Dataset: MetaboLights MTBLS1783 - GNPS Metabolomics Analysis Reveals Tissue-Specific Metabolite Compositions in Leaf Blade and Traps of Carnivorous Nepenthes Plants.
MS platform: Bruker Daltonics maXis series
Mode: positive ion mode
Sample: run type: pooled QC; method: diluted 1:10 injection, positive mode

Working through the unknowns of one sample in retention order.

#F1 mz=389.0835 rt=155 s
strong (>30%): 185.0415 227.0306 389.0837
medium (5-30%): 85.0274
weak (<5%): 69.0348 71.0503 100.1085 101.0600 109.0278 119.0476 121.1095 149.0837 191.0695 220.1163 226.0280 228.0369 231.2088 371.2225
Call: Ion C17H18NaO9+, likely [M+Na]+ of C17H18O9; structure open. A better scan would help confirm this. Confidence 0.83.
Candidates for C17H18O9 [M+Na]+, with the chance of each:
  Psoralenoside, O=C(O)C=Cc1cc2ccoc2cc1OC1OC(CO)C(O)C(O)C1O, p=13%
  Isopsoralenoside, O=C(O)C=Cc1ccc2occc2c1OC1OC(CO)C(O)C(O)C1O, p=4%
  other, p=83%
Peak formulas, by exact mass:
  m/z 389.0837 C17H18NaO9+ (precursor)
  m/z 227.0306 C11H8NaO4+
  m/z 191.0695 C11H11O3+
  m/z 185.0415 C6H10NaO5+
  m/z 119.0476 C6H8NaO+
  m/z 109.0278 C6H5O2+
  m/z 101.0600 C5H9O2+

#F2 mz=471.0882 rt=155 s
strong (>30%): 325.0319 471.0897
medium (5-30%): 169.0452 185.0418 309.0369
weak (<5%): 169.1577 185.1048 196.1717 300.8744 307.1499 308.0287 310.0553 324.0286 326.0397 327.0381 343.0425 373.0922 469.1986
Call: Tentatively quercitrin, CC1OC(Oc2c(-c3ccc(O)c(O)c3)oc3cc(O)cc(O)c3c2=O)C(O)C(O)C1O or a related isomer (C21H20O11, [M+Na]+). Class: Flavonoids. A better scan would help confirm this. Confidence 0.52.
Candidates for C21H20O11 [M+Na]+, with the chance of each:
  quercitrin, CC1OC(Oc2c(-c3ccc(O)c(O)c3)oc3cc(O)cc(O)c3c2=O)C(O)C(O)C1O, p=52%
  quercetin 3-O-rhamnofuranoside, CC(O)C1OC(Oc2c(-c3ccc(O)c(O)c3)oc3cc(O)cc(O)c3c2=O)C(O)C1O, p=4%
  CC1OC(Oc2c(-c3cccc(O)c3O)oc3cc(O)cc(O)c3c2=O)C(O)C(O)C1O, p=4%
  other, p=40%
Peak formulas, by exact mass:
  m/z 471.0897 C21H20NaO11+ (precursor)
  m/z 373.0922 C19H17O8+ (C2H3NaO3 lost)
  m/z 343.0425 C15H12NaO8+
  m/z 325.0319 C15H10NaO7+
  m/z 309.0369 C15H10NaO6+
  m/z 308.0287 C15H9NaO6+•
  m/z 185.0418 C6H10NaO5+

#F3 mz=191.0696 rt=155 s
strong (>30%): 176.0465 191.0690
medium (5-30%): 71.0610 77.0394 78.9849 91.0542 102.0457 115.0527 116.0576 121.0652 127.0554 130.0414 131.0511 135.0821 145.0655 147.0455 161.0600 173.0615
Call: Composition C11H11O3+; not identified further. A better scan would help confirm this.

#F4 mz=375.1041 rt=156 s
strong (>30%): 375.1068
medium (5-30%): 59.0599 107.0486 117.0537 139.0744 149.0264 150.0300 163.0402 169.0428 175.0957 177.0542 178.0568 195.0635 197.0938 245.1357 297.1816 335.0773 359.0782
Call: By mass alone: 59.0599 C2H7N2+.

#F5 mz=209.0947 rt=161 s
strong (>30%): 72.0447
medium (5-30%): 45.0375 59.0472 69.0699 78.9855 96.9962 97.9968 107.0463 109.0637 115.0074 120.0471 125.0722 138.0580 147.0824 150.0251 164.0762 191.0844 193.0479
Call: Tentative composition C7H17N2O3S+. A better scan would help confirm this. Confidence 0.83.
Peak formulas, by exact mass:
  m/z 191.0844 C7H15N2O2S+ (H2O lost)
  m/z 138.0580 C4H12NO2S+ (C3H5NO lost)
  m/z 120.0471 C4H10NOS+ (C3H7NO2 lost)
  m/z 96.9962 CH5O3S+
  m/z 78.9855 CH3O2S+
  m/z 72.0447 C3H6NO+
  m/z 69.0699 C5H9+

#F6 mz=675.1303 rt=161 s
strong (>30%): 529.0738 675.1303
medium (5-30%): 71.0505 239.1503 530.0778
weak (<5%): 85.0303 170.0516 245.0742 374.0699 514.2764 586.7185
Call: Tentative composition C32H28NaO15+. Confidence 0.63.
Peak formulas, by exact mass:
  m/z 675.1303 C32H28NaO15+ (precursor)
  m/z 529.0738 C26H18NaO11+

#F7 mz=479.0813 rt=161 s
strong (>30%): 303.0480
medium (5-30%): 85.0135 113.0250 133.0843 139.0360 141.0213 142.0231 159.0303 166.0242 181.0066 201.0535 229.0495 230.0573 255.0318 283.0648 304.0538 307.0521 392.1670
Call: Composition C21H19O13+; not identified further.

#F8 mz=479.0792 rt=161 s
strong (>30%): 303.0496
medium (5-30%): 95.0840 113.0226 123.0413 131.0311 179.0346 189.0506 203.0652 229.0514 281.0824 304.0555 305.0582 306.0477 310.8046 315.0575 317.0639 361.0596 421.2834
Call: Tentatively Quercetin-3-O-glucuronide, O=C(O)C1OC(Oc2c(-c3ccc(O)c(O)c3)oc3cc(O)cc(O)c3c2=O)C(O)C(O)C1O or a related isomer (C21H18O13, [M+H]+). Confidence 0.60.
Candidates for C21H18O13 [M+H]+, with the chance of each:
  Quercetin-3-O-glucuronide, O=C(O)C1OC(Oc2c(-c3ccc(O)c(O)c3)oc3cc(O)cc(O)c3c2=O)C(O)C(O)C1O, p=39%
  other, p=61%
Peak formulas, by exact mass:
  m/z 303.0496 C15H11O7+
  m/z 179.0346 C9H7O4+
  m/z 113.0226 C5H5O3+

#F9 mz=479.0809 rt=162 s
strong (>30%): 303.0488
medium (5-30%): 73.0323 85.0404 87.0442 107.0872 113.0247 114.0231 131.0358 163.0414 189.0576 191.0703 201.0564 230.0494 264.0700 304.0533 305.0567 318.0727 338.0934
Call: Likely Quercetin-3-O-glucuronide, O=C(O)C1OC(Oc2c(-c3ccc(O)c(O)c3)oc3cc(O)cc(O)c3c2=O)C(O)C(O)C1O or a close isomer (C21H18O13, [M+H]+). Class: Flavonoids. Confidence 0.89.
Peak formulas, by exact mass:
  m/z 318.0727 C16H14O7+•
  m/z 303.0488 C15H11O7+
  m/z 191.0703 C11H11O3+
  m/z 87.0442 C4H7O2+

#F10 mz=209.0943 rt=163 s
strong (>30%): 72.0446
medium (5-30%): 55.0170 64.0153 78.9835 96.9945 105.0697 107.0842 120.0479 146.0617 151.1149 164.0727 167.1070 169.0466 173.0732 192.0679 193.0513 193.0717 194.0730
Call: Ion C7H17N2O3S+, likely [M+H]+ of C7H16N2O3S; structure open. A better scan would help confirm this. Confidence 0.89.
Peak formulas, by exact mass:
  m/z 120.0479 C4H10NOS+ (C3H7NO2 lost)
  m/z 96.9945 CH5O3S+
  m/z 72.0446 C3H6NO+
  m/z 55.0170 C3H3O+

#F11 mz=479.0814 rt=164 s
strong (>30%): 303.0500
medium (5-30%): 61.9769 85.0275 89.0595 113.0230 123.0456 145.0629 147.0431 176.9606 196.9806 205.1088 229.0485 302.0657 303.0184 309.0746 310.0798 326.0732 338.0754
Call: Tentatively Quercetin-3-O-glucuronide, O=C(O)C1OC(Oc2c(-c3ccc(O)c(O)c3)oc3cc(O)cc(O)c3c2=O)C(O)C(O)C1O or a related isomer (C21H18O13, [M+H]+). Class: Flavonoids. Confidence 0.68.
Candidates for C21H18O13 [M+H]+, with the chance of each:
  Quercetin-3-O-glucuronide, O=C(O)C1OC(Oc2c(-c3ccc(O)c(O)c3)oc3cc(O)cc(O)c3c2=O)C(O)C(O)C1O, p=26%
  other, p=74%
Peak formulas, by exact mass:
  m/z 309.0746 C18H13O5+
  m/z 303.0500 C15H11O7+
  m/z 303.0184 C7H11O13+
  m/z 113.0230 C5H5O3+
  m/z 89.0595 C4H9O2+
  m/z 85.0275 C4H5O2+

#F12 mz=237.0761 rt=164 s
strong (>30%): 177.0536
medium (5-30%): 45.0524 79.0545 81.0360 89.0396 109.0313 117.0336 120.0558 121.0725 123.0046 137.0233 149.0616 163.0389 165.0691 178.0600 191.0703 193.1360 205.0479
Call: Tentative composition C12H13O5+. A better scan would help confirm this.

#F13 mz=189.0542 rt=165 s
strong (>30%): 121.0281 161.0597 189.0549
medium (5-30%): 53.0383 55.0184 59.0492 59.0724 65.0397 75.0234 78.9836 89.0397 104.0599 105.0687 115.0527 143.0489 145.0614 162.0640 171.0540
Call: Ion C11H9O3+, likely [M+H]+ of C11H8O3; structure open. A better scan would help confirm this. Confidence 0.83.
Candidates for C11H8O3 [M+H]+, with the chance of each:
  7-Methyljuglone, Cc1cc(O)c2c(c1)C(=O)C=CC2=O, p=9%
  Phthiocol, CC1=C(O)c2ccccc2C(=O)C1=O, p=7%
  Plumbagin, CC1=CC(=O)c2c(O)cccc2C1=O, p=6%
  other, p=78%
Peak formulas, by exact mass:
  m/z 189.0549 C11H9O3+ (precursor)
  m/z 161.0597 C10H9O2+ (CO lost)
  m/z 143.0489 C10H7O+ (CH2O2 lost)
  m/z 121.0281 C7H5O2+ (C4H4O lost)
  m/z 55.0184 C3H3O+
  m/z 53.0383 C4H5+

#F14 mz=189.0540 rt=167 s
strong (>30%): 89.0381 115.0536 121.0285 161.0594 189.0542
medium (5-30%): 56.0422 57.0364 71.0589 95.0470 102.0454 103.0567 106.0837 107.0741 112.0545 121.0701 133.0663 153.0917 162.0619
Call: Ion C11H9O3+, likely [M+H]+ of C11H8O3; structure open. A better scan would help confirm this. Confidence 0.83.
Candidates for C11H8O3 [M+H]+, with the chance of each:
  7-Methyljuglone, Cc1cc(O)c2c(c1)C(=O)C=CC2=O, p=9%
  Phthiocol, CC1=C(O)c2ccccc2C(=O)C1=O, p=7%
  Plumbagin, CC1=CC(=O)c2c(O)cccc2C1=O, p=6%
  other, p=78%
Peak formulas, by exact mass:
  m/z 189.0542 C11H9O3+ (precursor)
  m/z 161.0594 C10H9O2+ (CO lost)
  m/z 121.0285 C7H5O2+ (C4H4O lost)
  m/z 115.0536 C9H7+ (C2H2O3 lost)
  m/z 89.0381 C7H5+

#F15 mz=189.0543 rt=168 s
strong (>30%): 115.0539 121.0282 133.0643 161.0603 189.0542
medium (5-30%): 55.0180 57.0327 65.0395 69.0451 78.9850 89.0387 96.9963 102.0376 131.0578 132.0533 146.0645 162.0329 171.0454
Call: [M+H]+ of C11H8O3; best candidate, uncertain: Plumbagin, CC1=CC(=O)c2c(O)cccc2C1=O. Confidence 0.57.
Candidates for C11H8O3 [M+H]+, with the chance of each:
  Plumbagin, CC1=CC(=O)c2c(O)cccc2C1=O, p=57%
  Isoplumbagin, CC1=CC(=O)c2cccc(O)c2C1=O, p=7%
  other, p=36%
Peak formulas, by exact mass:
  m/z 189.0542 C11H9O3+ (precursor)
  m/z 161.0603 C10H9O2+ (CO lost)
  m/z 133.0643 C9H9O+ (C2O2 lost)
  m/z 121.0282 C7H5O2+ (C4H4O lost)
  m/z 115.0539 C9H7+ (C2H2O3 lost)
  m/z 89.0387 C7H5+
  m/z 65.0395 C5H5+
  m/z 57.0327 C3H5O+
  m/z 55.0180 C3H3O+
